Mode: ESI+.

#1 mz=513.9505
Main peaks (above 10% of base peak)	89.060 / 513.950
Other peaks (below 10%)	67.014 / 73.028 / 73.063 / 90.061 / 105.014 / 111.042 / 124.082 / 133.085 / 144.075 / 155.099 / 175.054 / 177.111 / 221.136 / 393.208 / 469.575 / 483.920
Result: No confident formula. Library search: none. It comes off at 12.2 min.

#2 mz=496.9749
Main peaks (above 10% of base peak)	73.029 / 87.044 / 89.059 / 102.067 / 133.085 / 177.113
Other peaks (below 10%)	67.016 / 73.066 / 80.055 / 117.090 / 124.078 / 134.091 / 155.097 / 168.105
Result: No confident formula. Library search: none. It comes off at 12.2 min.

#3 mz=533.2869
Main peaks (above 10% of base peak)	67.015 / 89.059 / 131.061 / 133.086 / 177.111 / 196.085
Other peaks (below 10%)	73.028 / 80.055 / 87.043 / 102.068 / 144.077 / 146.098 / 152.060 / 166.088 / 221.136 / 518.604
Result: No confident formula. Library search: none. It comes off at 12.3 min.

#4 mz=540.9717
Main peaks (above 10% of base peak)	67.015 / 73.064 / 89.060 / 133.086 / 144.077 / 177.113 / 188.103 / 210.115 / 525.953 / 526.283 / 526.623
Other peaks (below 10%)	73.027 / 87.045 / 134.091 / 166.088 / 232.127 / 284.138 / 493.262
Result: No confident formula. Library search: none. It comes off at 12.3 min.

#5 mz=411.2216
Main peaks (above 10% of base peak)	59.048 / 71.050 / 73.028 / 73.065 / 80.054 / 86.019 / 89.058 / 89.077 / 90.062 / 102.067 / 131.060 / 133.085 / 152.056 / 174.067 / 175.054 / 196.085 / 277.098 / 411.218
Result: No confident formula. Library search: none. It comes off at 12.3 min.

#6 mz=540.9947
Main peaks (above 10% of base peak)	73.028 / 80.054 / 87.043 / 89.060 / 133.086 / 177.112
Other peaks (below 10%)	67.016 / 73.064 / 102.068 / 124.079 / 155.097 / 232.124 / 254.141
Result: No confident formula. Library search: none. It comes off at 12.4 min.

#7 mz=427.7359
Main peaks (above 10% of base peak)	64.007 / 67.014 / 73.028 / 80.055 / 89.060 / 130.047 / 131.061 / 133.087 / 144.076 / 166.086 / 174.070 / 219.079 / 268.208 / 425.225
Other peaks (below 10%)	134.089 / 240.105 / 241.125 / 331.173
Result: No confident formula. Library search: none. It comes off at 12.4 min.

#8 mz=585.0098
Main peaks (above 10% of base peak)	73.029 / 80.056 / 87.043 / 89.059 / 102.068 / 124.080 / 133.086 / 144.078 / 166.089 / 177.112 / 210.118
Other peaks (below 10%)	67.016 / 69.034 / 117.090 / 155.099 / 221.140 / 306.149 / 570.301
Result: No confident formula. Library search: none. It comes off at 12.5 min.

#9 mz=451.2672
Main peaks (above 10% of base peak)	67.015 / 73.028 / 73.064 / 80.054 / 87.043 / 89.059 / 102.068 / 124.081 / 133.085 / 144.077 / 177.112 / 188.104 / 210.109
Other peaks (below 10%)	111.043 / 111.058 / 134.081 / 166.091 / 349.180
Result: No confident formula. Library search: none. It comes off at 12.6 min.

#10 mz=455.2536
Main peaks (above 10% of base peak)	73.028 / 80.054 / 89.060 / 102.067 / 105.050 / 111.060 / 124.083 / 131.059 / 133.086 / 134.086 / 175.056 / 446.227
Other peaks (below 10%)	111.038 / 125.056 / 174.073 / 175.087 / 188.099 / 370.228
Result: No confident formula. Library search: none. It comes off at 12.6 min.

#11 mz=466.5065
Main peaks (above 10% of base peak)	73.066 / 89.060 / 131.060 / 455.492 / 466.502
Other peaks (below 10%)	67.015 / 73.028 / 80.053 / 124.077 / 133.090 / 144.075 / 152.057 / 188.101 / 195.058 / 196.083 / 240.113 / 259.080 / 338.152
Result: No confident formula. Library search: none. It comes off at 12.6 min.

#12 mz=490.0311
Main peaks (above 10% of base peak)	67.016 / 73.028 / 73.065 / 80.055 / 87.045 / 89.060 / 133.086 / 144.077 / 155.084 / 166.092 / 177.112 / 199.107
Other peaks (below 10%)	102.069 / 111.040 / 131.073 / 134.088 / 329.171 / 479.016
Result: No confident formula. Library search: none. It comes off at 12.8 min.

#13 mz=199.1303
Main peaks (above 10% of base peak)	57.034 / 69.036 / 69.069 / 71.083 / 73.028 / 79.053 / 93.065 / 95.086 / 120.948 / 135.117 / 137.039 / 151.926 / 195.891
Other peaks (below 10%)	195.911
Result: No confident formula. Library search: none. It comes off at 12.8 min.

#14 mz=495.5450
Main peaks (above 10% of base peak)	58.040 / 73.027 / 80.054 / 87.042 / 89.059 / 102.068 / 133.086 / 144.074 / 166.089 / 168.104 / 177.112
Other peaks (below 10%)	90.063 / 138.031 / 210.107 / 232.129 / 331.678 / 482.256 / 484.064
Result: No confident formula. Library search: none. It comes off at 12.9 min.

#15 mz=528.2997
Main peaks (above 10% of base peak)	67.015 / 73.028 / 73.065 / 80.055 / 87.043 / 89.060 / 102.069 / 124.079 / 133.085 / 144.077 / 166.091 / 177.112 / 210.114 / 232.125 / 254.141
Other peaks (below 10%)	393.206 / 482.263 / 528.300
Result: No confident formula. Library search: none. It comes off at 12.9 min.

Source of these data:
Organism or sample type: Mus musculus
Instrument: 6545 Q-TOF LC/MS
Health: healthy
Latitude and longitude as deposited: 40.00 N, 83.02 W
Material: bronchoalveolar lavage fluid
Treatment: no ARDS, untreated
Extract: chloroform-methanol-water (1:3:1)
Title: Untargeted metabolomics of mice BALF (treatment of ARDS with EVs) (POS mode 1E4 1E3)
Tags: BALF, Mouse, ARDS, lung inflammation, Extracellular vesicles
